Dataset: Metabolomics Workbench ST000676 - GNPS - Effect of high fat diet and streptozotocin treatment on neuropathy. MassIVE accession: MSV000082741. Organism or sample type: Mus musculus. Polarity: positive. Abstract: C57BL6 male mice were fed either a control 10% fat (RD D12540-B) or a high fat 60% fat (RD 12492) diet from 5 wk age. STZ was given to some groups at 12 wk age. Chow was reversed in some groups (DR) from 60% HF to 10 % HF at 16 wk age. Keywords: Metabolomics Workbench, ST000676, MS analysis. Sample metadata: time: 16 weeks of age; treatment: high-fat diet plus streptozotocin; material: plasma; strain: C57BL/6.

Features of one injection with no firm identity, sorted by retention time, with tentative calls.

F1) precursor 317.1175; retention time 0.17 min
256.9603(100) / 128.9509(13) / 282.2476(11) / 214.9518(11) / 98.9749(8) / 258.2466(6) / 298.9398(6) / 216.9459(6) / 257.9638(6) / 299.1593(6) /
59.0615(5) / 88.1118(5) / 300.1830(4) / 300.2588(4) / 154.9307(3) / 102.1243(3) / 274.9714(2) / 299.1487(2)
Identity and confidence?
Fragments with one fitting formula: 88.1118 C5H14N+, 59.0615 C2H7N2+.

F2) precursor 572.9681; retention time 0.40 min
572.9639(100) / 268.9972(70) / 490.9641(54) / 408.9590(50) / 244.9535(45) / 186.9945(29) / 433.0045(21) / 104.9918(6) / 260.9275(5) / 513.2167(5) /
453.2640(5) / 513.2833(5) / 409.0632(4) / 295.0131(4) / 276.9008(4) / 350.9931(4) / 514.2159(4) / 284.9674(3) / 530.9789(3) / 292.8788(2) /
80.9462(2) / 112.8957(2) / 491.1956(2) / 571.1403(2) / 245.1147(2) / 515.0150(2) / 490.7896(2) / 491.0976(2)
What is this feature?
Probably not a sample metabolite as such: salt cluster ion, C12H18O12ClNa8+.

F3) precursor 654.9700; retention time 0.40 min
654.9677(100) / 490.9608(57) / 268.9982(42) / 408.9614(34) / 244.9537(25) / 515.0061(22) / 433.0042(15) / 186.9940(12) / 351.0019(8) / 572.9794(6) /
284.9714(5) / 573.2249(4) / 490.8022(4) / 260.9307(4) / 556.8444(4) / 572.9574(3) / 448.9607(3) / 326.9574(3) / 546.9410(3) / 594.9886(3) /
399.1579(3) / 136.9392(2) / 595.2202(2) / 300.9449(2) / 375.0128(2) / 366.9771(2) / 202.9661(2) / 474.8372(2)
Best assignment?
Probably not a sample metabolite as such: salt cluster ion, C14H21O14ClNa9+.

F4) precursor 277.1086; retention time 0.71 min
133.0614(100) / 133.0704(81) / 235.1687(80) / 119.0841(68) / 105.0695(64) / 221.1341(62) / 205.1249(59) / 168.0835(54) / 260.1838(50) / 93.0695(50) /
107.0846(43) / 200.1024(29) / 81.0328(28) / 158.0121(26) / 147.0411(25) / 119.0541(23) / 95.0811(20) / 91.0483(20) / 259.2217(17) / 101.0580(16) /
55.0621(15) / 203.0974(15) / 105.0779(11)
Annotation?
Fragments with one fitting formula: 105.0695 C8H9+, 93.0695 C7H9+.

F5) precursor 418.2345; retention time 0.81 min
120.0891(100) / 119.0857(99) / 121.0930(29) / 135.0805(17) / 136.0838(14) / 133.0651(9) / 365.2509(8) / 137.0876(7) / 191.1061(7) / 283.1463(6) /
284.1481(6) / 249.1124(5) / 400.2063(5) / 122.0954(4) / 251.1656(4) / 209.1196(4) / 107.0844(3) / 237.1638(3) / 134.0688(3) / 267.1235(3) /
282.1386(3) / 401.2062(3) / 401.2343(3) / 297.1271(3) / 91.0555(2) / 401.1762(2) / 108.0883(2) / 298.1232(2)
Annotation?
Fragments with one fitting formula: 119.0857 C9H11+. Formula candidates: C19H36N3O5S+ 0.16; C22H32N3O5+ 0.12.

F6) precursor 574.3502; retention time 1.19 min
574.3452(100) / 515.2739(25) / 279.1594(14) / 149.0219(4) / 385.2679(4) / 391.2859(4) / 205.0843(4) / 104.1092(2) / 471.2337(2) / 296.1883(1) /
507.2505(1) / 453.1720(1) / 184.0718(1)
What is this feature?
Mass differences fit C3H9N to 515.2739. Formula candidates: C29H53NO8P+ 0.24.

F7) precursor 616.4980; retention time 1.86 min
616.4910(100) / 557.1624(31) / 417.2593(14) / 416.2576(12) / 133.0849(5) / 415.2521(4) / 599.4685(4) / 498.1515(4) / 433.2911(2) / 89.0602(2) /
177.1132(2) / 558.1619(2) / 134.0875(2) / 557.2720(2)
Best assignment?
Mass differences fit NH3 to 599.4685. Fragments with one fitting formula: 89.0602 C4H9O2+.

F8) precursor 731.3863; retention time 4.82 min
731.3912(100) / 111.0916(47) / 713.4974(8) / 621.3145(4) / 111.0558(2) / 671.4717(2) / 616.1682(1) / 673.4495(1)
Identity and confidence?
Tentative composition C41H52N6NaO5+. This scan alone may not settle the call.
Peak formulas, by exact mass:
- m/z 731.3912 C41H52N6NaO5+ (precursor)
- m/z 111.0916 C6H11N2+
- m/z 111.0558 C5H7N2O+
Structure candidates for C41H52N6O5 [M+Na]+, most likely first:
- Palinavir, CC(C)C(NC(=O)c1ccc2ccccc2n1)C(=O)NC(Cc1ccccc1)C(O)CN1CCC(OCc2ccncc2)CC1C(=O)NC(C)(C)C 0.17
- none of these 0.83

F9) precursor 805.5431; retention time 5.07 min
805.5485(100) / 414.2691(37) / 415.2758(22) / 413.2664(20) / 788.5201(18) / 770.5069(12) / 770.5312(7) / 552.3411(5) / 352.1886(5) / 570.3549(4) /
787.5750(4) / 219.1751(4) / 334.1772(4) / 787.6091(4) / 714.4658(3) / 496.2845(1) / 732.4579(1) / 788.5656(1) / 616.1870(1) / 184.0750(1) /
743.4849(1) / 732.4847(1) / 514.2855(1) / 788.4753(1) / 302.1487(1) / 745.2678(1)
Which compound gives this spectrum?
Mass differences fit NH3 to 788.5201, H2O + NH3 to 770.5069.

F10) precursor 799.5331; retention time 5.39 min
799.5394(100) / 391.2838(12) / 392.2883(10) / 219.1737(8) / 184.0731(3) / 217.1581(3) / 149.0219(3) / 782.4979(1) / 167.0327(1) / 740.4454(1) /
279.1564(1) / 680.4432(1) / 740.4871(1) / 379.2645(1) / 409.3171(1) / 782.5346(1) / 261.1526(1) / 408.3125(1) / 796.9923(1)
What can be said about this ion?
Tentative composition C48H71N4O6+. Another ion of the same compound would help confirm this.
Peak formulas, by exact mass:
- m/z 799.5394 C48H71N4O6+ (precursor)
- m/z 740.4871 C47H66NO6+ (CH5N3 lost)
- m/z 680.4432 C43H58N3O4+
- m/z 409.3171 C22H41N4O3+
- m/z 392.2883 C22H38N3O3+
- m/z 379.2645 C26H35O2+
- m/z 219.1737 C15H23O+
- m/z 217.1581 C15H21O+
- m/z 167.0327 C8H7O4+

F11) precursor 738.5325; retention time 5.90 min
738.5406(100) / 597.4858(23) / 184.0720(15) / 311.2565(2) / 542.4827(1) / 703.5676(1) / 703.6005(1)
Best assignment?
Formula candidates: C38H77NO10P+ 0.11.

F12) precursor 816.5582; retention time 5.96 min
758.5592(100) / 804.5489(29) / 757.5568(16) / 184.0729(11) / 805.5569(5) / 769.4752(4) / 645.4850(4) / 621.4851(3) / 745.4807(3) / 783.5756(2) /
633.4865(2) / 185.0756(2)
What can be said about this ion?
Tentative composition C45H80NNaO8P+.

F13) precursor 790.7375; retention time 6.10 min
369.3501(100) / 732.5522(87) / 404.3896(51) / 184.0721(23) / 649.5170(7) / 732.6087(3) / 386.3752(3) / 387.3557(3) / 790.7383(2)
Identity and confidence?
Tentative composition C54H96NO2+.
Peak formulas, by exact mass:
- m/z 790.7383 C54H96NO2+ (precursor)
- m/z 404.3896 C27H50NO+
- m/z 369.3501 C27H45+

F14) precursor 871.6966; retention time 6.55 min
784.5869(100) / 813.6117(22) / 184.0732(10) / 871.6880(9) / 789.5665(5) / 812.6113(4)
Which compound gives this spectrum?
Tentative composition C49H96N2O8P+. This scan alone may not settle the call.
Peak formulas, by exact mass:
- m/z 871.6880 C49H96N2O8P+ (precursor)
- m/z 813.6117 C45H86N2O8P+ (C4H10 lost)
- m/z 812.6113 C46H87NO8P+ (C3H9N lost)
- m/z 784.5869 C44H83NO8P+ (C5H13N lost)
- m/z 184.0732 C5H15NO4P+

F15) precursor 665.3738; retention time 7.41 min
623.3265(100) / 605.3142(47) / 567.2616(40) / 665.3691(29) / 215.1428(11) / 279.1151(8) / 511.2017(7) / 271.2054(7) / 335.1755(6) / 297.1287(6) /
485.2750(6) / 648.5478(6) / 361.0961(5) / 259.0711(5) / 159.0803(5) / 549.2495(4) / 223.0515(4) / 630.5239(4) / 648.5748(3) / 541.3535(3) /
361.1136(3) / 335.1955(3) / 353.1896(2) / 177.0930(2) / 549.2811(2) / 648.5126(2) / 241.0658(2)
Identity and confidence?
Mass differences fit C3H6 to 623.3265. Formula candidates: C36H59O7P2+ 0.23.

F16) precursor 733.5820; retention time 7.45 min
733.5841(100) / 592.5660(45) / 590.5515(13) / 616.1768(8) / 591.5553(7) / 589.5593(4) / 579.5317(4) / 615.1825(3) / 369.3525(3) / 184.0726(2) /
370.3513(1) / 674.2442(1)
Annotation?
Mass differences fit C2H8NO4P to 592.5660. Formula candidates: C40H82N2O7P+ 0.31.

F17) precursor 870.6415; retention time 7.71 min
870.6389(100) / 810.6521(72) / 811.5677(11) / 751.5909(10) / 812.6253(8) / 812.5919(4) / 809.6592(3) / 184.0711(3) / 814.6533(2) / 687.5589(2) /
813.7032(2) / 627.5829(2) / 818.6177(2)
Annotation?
Ion C50H90NNaO7P+, likely [M+Na]+ of C50H90NO7P; structure open. Likely class: Glycerophospholipids.

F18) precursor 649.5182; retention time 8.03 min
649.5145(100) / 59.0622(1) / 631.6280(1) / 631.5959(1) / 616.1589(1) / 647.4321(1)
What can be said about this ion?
Composition C41H70NaO4+; not identified further. Another ion of the same compound would help confirm this.

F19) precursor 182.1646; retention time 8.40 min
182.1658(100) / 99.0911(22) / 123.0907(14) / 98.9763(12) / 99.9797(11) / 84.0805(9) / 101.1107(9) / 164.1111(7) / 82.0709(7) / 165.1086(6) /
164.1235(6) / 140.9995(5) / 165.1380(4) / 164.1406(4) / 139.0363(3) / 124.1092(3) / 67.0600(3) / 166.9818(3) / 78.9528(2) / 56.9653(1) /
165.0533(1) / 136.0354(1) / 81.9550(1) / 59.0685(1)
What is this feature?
Tentative composition C10H20N3+. The call may need more than this one scan.
